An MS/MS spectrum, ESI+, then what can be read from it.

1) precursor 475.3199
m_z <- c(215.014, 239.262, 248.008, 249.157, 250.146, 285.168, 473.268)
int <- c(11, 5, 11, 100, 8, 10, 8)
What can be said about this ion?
Formula candidates: C24H47N2O5S+ (score 0.09, explains 90%). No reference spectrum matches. RT 76 s.

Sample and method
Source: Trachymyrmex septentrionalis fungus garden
Acquired on: maXis
Study design: Fungus gardens of the ant Trachymyrmex septentrionalis were extracted and profiled by LC-MS/MS for metabolomics. Samples are numbered fungus garden extracts with no explicit treatment groups, alongside methanol blanks and standard mixes.
Material: fungus garden
Extract: DCM:MeOH 2:1
Method: C18 UHPLC, maXis Q-TOF ESI
Dataset: 20180213 NSF FGA metadata MassIVE
MassIVE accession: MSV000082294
